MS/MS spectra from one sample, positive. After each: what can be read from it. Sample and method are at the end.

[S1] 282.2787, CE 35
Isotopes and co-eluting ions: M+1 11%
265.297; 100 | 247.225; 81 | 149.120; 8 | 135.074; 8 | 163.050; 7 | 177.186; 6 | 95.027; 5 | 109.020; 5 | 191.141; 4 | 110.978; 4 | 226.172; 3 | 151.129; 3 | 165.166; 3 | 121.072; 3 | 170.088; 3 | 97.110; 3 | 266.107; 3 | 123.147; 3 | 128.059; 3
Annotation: Best ion formula, uncertain: C18H36NO+. Much of the strong signal is not assigned to this ion. Retention 5519 s.

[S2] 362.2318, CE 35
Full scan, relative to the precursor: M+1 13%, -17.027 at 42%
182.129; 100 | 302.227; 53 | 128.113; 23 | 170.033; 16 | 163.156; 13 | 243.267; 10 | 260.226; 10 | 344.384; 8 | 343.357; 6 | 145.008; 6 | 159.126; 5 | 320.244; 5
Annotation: Best ion formula, uncertain: C21H32NO4+. This scan alone may not settle the call. Retention 5562 s.

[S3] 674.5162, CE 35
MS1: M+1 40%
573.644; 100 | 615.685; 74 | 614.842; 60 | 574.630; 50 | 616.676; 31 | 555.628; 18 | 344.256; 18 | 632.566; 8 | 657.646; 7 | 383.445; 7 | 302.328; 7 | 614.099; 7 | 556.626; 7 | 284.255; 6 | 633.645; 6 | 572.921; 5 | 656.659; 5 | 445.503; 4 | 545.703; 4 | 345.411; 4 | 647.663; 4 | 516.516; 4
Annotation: Likely inorganic or metal-containing ion. Confidence 0.65. Retention 5564 s.

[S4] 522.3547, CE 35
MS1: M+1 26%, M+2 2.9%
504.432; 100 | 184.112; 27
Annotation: Best ion formula, uncertain: C26H53NO7P+. This scan alone may not settle the call. Much of the strong signal is not assigned to this ion. Retention 5586 s.

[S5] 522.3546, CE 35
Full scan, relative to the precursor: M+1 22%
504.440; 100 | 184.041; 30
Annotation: Best ion formula, uncertain: C26H53NO7P+. This scan alone may not settle the call. Much of the strong signal is not assigned to this ion. Retention 5587 s.

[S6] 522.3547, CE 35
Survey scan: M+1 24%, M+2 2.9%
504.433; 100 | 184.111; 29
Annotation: Best ion formula, uncertain: C26H53NO7P+. This scan alone may not settle the call. Much of the strong signal is not assigned to this ion. Retention 5589 s.

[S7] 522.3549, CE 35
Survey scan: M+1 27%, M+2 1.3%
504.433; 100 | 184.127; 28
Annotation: Best ion formula, uncertain: C26H53NO7P+. This scan alone may not settle the call. Much of the strong signal is not assigned to this ion. Retention 5591 s.

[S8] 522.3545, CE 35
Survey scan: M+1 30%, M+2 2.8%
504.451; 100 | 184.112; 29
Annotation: Best ion formula, uncertain: C26H53NO7P+. This scan alone may not settle the call. Much of the strong signal is not assigned to this ion. Retention 5592 s.

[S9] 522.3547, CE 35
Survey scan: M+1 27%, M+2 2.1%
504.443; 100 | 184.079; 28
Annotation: Best ion formula, uncertain: C26H53NO7P+. Much of the strong signal is not assigned to this ion. Retention 5596 s.

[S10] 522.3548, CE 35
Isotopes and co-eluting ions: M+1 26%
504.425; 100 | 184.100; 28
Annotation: Best ion formula, uncertain: C26H53NO7P+. This scan alone may not settle the call. Much of the strong signal is not assigned to this ion. Retention 5598 s.

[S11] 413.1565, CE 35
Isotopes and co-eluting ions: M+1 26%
221.058; 100 = C13H10NaO2+
Annotation: Composition C21H26NaO7+; not identified further. This scan alone may not settle the call. Confidence 0.90. Retention 5615 s.

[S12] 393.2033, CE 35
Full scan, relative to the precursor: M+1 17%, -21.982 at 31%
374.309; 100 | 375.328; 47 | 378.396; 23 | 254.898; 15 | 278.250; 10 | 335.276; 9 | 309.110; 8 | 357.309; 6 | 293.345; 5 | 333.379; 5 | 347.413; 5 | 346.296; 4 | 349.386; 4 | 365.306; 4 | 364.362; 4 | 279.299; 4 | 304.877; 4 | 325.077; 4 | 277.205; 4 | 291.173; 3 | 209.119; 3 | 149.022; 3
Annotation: Best ion formula, uncertain: C23H30NaO4+. Another ion of the same compound would help confirm this. Much of the strong signal is not assigned to this ion. Retention 5732 s.

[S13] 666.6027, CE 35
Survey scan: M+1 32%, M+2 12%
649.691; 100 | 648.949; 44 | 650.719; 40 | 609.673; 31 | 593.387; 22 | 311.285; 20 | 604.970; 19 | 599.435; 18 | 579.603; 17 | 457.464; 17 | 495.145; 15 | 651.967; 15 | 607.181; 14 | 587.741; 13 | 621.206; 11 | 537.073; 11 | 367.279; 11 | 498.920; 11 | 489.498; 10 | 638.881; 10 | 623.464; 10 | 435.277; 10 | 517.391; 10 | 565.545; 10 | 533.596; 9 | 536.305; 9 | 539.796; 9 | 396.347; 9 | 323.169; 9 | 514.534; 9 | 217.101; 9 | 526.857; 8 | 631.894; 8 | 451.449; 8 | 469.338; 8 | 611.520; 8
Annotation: Best ion formula, uncertain: C41H80NO5+. This scan alone may not settle the call. Much of the strong signal is not assigned to this ion. Retention 5770 s.

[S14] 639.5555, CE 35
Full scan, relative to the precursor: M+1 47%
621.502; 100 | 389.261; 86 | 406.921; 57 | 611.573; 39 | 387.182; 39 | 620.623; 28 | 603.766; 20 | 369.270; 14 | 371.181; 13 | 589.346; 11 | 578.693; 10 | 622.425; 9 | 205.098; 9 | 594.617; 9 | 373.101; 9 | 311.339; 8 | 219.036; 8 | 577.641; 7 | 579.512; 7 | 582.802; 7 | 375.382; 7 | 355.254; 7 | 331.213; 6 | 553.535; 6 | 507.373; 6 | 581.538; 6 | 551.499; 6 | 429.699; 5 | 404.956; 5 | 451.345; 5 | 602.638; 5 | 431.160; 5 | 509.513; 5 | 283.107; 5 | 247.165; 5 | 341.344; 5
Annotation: Best ion formula, uncertain: C39H75O6+. This scan alone may not settle the call. Much of the strong signal is not assigned to this ion. Retention 5791 s.

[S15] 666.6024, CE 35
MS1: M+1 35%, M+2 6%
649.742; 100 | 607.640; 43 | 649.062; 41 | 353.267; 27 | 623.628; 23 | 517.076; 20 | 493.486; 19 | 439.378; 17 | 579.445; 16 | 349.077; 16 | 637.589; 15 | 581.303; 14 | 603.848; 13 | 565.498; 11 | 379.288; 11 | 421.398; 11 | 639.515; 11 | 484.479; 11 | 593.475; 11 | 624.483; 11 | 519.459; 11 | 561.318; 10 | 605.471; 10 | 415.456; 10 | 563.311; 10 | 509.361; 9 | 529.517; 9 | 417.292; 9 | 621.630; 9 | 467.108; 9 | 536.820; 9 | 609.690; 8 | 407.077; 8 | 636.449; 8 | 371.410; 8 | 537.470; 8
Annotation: Best ion formula, uncertain: C41H80NO5+. This scan alone may not settle the call. Much of the strong signal is not assigned to this ion. Retention 5792 s.

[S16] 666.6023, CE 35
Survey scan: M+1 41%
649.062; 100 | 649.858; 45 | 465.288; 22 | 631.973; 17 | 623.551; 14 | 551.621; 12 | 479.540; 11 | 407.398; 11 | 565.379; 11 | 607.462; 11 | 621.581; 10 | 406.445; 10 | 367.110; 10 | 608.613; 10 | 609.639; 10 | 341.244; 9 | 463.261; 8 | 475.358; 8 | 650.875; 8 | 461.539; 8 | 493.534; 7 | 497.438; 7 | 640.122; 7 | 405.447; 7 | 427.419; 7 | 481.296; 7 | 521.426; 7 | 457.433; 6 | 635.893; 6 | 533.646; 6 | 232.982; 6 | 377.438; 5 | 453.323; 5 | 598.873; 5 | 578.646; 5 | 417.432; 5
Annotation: Best ion formula, uncertain: C41H80NO5+. This scan alone may not settle the call. Much of the strong signal is not assigned to this ion. Retention 5822 s.

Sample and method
Listed for the study as a whole: Petroselinum crispum, blank sample
Acquired on: LTQ-FT (Thermo Fisher Scientific)
This injection: cultivar: Paramount; organism: Petroselinum crispum; tissue: root; treatment: cultivation shelf grown
Project: LC-MS analysis of parsley
Repository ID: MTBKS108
